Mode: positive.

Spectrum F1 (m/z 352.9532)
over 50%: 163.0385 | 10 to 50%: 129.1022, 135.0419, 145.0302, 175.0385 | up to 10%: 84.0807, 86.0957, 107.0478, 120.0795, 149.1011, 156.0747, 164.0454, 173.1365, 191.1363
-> Low-mass fragments fit 129.1022 C6H13N2O+, 84.0807 C5H10N+. RT = 3.1 min

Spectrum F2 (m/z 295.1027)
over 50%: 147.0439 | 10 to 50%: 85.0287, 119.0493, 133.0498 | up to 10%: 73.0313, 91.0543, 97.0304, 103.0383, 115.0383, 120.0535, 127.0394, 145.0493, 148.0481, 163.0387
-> Tentative composition C11H19O9+. This scan alone may not settle the call. RT = 3.3 min.
Peak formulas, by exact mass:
- 163.0387 C9H7O3+
- 147.0439 C9H7O2+
- 145.0493 C6H9O4+
- 133.0498 C5H9O4+
- 127.0394 C6H7O3+
- 119.0493 C8H7O+
- 115.0383 C5H7O3+
- 85.0287 C4H5O2+

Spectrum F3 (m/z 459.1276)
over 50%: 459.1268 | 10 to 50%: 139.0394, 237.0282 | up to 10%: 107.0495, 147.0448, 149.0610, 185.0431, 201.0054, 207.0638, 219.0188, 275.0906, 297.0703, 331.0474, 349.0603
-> The ion is C21H24NaO10+. This ion alone may not settle the call. RT = 2.9 min

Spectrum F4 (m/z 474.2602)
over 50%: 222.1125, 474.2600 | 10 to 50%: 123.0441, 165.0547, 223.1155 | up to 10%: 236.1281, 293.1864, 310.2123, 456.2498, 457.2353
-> Likely Di-dihydrocaffeoyl spermidine, O=C(CCc1ccc(O)c(O)c1)NCCCCNCCCNC(=O)CCc1ccc(O)c(O)c1 (C25H35N3O6, [M+H]+). Class: Phenols. RT = 3.2 min.
Peak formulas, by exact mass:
- 474.2600 C25H36N3O6+ (precursor)
- 293.1864 C16H25N2O3+
- 236.1281 C13H18NO3+ (piece *CCCCNC(=O)CCc1ccc(O)c(O)c1)
- 222.1125 C12H16NO3+ (piece *CCCNC(=O)CCc1ccc(O)c(O)c1)
- 165.0547 C9H9O3+ (piece *C(=O)CCc1ccc(O)c(O)c1)
- 123.0441 C7H7O2+ (piece *Cc1ccc(O)c(O)c1)
Ranked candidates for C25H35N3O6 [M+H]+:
- Di-dihydrocaffeoyl spermidine, O=C(CCc1ccc(O)c(O)c1)NCCCCNCCCNC(=O)CCc1ccc(O)c(O)c1, p=0.80
- NCCCCN(CCCNC(=O)CCc1ccc(O)c(O)c1)C(=O)CCc1ccc(O)c(O)c1, p=0.06
- NCCCNCCCCN(C(=O)CCc1ccc(O)c(O)c1)C(=O)CCc1ccc(O)c(O)c1, p=0.03
- NCCCN(CCCCNC(=O)CCc1ccc(O)c(O)c1)C(=O)CCc1ccc(O)c(O)c1, p=0.03
- not listed, p=0.08

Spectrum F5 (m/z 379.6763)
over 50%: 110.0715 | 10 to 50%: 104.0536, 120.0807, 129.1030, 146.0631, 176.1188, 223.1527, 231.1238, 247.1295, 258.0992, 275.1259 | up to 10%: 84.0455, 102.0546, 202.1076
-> Low-mass fragments fit 120.0807 C8H10N+, 110.0715 C5H8N3+, 102.0546 C4H8NO2+. RT = 3.3 min

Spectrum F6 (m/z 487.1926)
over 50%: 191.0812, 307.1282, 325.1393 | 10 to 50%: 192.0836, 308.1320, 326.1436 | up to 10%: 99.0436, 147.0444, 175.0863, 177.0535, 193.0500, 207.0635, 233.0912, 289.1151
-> C21H31N2O11+; most likely C21H30N2O11 as [M+H]+. No structure assigned. Class: Diazanaphthalenes. RT = 3.2 min.
Peak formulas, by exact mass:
- 325.1393 C15H21N2O6+
- 307.1282 C15H19N2O5+
- 233.0912 C12H13N2O3+
- 193.0500 C10H9O4+
- 191.0812 C10H11N2O2+
- 175.0863 C10H11N2O+
- 147.0444 C9H7O2+

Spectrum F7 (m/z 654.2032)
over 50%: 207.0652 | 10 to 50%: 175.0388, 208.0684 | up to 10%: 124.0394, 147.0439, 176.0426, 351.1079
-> Tentative composition C29H36NO16+. RT = 3.1 min.
Peak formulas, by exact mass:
- 351.1079 C17H19O8+
- 207.0652 C11H11O4+
- 175.0388 C10H7O3+
- 147.0439 C9H7O2+
- 124.0394 C6H6NO2+

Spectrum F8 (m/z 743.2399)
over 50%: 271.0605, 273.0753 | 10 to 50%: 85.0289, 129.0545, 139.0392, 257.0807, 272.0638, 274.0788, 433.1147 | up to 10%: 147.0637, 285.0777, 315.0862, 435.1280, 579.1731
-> C33H43O19+; most likely C33H42O19 as [M+H]+. No structure assigned. Class: Flavonoids. RT = 3.3 min.
Peak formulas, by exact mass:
- 579.1731 C27H31O14+
- 435.1280 C21H23O10+
- 433.1147 C21H21O10+
- 315.0862 C17H15O6+
- 273.0753 C15H13O5+
- 271.0605 C15H11O5+
- 257.0807 C15H13O4+
- 139.0392 C7H7O3+
- 129.0545 C6H9O3+
- 85.0289 C4H5O2+
Ranked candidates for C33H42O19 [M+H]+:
- CC1OC(OCC2OC(Oc3cc(O)c4c(c3)OC(c3ccc(OC5OC(CO)C(O)C(O)C5O)cc3)CC4=O)C(O)C(O)C2O)C(O)C(O)C1O, p=0.08
- CC1OC(OC2C(Oc3cc(O)c4c(c3)OC(c3ccc(O)cc3)CC4=O)OC(COC3OC(CO)C(O)C(O)C3O)C(O)C2O)C(O)C(O)C1O (in silico), p=0.08
- CC1OC(OC2C(Oc3cc(O)c4c(c3)OC(c3ccc(O)cc3)CC4=O)OC(CO)C(O)C2O)C(O)C(O)C1OC1OC(CO)C(O)C(O)C1O, p=0.06
- CC1OC(OC2C(Oc3cc(O)c4c(c3)OC(c3ccc(OC5OC(CO)C(O)C(O)C5O)cc3)CC4=O)OC(CO)C(O)C2O)C(O)C(O)C1O, p=0.04
- not listed, p=0.74

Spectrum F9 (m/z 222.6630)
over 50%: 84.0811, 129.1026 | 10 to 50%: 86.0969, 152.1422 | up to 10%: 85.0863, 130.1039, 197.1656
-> No annotation. RT = 2.9 min

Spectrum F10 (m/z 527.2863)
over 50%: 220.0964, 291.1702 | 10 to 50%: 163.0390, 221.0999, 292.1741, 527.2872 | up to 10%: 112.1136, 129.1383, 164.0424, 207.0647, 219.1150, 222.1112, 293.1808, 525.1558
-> [M+H]+ of C28H38N4O6; best candidate, uncertain: O=C(C=Cc1ccc(O)c(O)c1)NCCCNCCCCNCCCNC(=O)C=Cc1ccc(O)c(O)c1. Class: Cinnamic acids and derivatives. RT = 3.0 min.
Peak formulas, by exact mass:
- 527.2872 C28H39N4O6+ (precursor)
- 293.1808 C11H25N4O5+
- 291.1702 C16H23N2O3+
- 220.0964 C12H14NO3+
- 207.0647 C11H11O4+
- 163.0390 C9H7O3+
- 129.1383 C7H17N2+
Ranked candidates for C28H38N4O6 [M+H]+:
- O=C(C=Cc1ccc(O)c(O)c1)NCCCNCCCCNCCCNC(=O)C=Cc1ccc(O)c(O)c1, p=0.64
- NCCCNCCCCN(CCCNC(=O)C=Cc1ccc(O)c(O)c1)C(=O)C=Cc1ccc(O)c(O)c1, p=0.04
- NCCCN(CCCCN(CCCN)C(=O)C=Cc1ccc(O)c(O)c1)C(=O)C=Cc1ccc(O)c(O)c1, p=0.04
- not listed, p=0.28

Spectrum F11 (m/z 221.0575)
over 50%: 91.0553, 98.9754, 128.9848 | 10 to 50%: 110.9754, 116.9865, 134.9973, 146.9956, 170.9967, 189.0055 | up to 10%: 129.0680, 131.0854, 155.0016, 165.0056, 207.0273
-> Likely calcium adduct ion: CaC6H15NO5+. RT = 3.0 min

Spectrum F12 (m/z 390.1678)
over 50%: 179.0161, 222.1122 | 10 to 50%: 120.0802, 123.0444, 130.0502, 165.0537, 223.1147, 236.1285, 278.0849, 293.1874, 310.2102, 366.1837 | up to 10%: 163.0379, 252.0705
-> Mass differences fit SO3 to 310.2102. Low-mass fragments fit 130.0502 C5H8NO3+, 123.0444 C7H7O2+, 120.0802 C8H10N+. RT = 3.1 min

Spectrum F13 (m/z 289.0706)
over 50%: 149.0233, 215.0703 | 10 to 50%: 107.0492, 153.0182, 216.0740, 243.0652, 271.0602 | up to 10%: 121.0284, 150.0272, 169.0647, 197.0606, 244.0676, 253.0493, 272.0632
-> Likely Dihydrokaempferol, O=C1c2c(O)cc(O)cc2OC(c2ccc(O)cc2)C1O or a close isomer (C15H12O6, [M+H]+). RT = 3.2 min.
Peak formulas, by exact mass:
- 271.0602 C15H11O5+
- 243.0652 C14H11O4+
- 215.0703 C13H11O3+
- 197.0606 C13H9O2+
- 169.0647 C12H9O+
- 153.0182 C7H5O4+
- 149.0233 C8H5O3+
- 121.0284 C7H5O2+
- 107.0492 C7H7O+

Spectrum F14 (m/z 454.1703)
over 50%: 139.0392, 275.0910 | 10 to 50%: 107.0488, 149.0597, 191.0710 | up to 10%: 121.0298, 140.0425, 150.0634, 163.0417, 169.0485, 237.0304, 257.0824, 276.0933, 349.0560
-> Likely OCC1OC(Oc2cc(O)c3c(c2)OC(c2ccc(O)cc2)C(O)C3)C(O)C(O)C1O or a close isomer (C21H24O10, [M+NH4]+). Class: Flavonoids. RT = 2.9 min.
Peak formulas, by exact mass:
- 275.0910 C15H15O5+
- 191.0710 C11H11O3+
- 149.0597 C9H9O2+
- 139.0392 C7H7O3+
- 107.0488 C7H7O+
Ranked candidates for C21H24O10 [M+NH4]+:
- OCC1OC(Oc2cc(O)c3c(c2)OC(c2ccc(O)cc2)C(O)C3)C(O)C(O)C1O, p=0.24
- O=C(Cc1ccc(O)cc1)Cc1c(O)cc(O)cc1OC1OC(CO)C(O)C(O)C1O, p=0.04
- not listed, p=0.72

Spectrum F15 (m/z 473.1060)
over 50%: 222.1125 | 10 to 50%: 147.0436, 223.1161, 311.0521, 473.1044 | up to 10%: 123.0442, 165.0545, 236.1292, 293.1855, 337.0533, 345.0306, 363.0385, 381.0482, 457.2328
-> The ion is C21H22NaO11+. This scan alone may not settle the call. Some main peaks are unassigned, so the spectrum may be mixed. RT = 3.3 min

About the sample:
Source given for the study: food metagenome
Acquired on: maXis
Preparation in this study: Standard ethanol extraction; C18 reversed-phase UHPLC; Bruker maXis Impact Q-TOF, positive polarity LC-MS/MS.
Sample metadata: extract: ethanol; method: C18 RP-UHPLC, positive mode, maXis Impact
Title: GFOP - Food - Plate12 fruit vegetable
Repository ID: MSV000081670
